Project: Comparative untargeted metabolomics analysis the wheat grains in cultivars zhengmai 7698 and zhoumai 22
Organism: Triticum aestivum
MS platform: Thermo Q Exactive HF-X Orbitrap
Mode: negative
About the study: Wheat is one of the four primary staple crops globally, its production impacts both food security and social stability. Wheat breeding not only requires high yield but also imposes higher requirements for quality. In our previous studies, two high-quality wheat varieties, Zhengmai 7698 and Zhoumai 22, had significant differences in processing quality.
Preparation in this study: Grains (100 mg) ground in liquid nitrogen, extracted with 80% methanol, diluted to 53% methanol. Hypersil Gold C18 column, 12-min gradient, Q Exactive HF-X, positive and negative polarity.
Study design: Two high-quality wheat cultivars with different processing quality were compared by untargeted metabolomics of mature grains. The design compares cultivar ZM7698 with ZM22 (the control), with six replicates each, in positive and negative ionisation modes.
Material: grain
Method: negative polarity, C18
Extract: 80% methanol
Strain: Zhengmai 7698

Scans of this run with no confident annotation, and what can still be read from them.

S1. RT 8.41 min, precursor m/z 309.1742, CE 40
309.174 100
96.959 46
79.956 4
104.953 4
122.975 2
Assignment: Ranked ion formulas (unconfirmed): C14H29O5S-, score 0.75. Assuming C14H29O5S-: fragments: 122.975 C2H3O4S-, 96.959 HO4S-.

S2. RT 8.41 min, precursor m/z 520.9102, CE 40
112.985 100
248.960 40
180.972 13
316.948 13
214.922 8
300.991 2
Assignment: Likely inorganic or metal-containing ion.

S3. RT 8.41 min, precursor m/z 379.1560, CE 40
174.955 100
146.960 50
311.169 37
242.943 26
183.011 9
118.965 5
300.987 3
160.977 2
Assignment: Ion formula C18H28NaO5S-; adduct and structure open. This ion alone may not settle the call. Much of the strong signal is not assigned to this ion. The spectrum may be mixed.

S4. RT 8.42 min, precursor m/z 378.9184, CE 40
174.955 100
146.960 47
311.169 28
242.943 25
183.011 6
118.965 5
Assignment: Likely inorganic or metal-containing ion.

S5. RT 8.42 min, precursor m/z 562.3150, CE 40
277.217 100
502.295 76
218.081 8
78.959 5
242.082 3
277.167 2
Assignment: Ion formula probably C27H49NO9P-. This scan alone may not settle the call.

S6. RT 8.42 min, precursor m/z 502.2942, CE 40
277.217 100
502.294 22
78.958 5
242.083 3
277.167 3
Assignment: Ion formula probably C25H45NO7P-. This ion alone may not settle the call.

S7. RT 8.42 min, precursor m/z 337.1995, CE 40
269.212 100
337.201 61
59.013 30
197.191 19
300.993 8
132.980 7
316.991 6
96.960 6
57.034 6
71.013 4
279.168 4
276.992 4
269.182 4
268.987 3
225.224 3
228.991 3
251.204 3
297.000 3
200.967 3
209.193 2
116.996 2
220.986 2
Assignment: No confident match or formula.

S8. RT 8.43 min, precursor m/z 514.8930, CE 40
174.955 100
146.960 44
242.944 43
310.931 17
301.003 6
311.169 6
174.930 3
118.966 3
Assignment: Likely inorganic or metal-containing ion.

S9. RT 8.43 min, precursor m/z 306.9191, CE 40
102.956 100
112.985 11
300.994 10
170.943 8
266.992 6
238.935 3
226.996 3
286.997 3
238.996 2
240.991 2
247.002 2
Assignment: Likely inorganic or metal-containing ion.

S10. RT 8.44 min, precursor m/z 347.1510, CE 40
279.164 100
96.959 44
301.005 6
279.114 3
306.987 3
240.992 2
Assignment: Ion formula probably C14H28NaO6S-. This ion alone may not settle the call.

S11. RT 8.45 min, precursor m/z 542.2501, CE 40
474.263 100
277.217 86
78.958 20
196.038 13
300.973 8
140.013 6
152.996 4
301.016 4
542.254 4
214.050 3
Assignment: Ion formula probably C24H42NNaO9P-. This ion alone may not settle the call.

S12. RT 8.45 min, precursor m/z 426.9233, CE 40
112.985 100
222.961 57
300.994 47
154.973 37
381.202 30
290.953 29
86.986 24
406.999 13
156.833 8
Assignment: Likely inorganic or metal-containing ion.

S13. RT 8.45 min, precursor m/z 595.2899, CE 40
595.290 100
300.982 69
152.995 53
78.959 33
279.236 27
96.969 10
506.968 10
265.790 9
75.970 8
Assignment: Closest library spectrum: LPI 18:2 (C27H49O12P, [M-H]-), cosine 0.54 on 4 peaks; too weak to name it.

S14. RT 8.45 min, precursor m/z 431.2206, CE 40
152.995 100 C3H6O5P-
78.958 51 O3P-
431.219 34 C21H36O7P- (precursor)
158.978 27
226.967 16
130.983 14
282.999 8
114.989 6
300.984 5
363.217 5
96.969 4
410.995 3
294.955 3
149.965 3
391.003 3
295.327 3
112.986 3
Assignment: A weak lead: LPA 18:3, C21H37O7P, [M-H]-. The spectrum may be mixed.

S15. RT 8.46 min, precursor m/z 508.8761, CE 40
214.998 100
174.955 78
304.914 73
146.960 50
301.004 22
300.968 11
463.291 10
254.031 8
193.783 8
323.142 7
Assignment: Likely inorganic or metal-containing ion.

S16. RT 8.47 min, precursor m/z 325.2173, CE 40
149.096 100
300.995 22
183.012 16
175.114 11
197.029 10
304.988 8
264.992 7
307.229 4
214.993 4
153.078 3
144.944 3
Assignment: Ranked ion formulas (unconfirmed): C22H29O2-, score 0.26. The spectrum may be mixed.

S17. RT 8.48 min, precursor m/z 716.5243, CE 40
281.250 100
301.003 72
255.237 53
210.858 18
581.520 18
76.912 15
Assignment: Ion formula C39H75NO8P-; adduct and structure open.

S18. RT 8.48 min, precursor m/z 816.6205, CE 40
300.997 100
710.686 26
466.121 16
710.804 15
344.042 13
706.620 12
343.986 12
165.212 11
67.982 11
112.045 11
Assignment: Ion formula probably C45H86NO11-.

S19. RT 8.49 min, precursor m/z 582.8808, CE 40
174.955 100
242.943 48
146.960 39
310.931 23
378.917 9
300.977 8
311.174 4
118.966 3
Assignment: Likely inorganic or metal-containing ion.

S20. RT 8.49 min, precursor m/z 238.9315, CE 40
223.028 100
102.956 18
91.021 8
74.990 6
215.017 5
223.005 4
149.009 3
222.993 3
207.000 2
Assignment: Likely salt cluster ion: C3H3O6ClNa3-. This scan alone may not settle the call. The spectrum may be mixed.

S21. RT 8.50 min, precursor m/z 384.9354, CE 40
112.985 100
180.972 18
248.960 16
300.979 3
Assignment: Likely salt cluster ion: C6O6F9Na2-.

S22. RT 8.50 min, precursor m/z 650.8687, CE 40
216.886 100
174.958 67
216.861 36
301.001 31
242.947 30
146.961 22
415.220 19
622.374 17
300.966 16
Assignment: Likely inorganic or metal-containing ion.
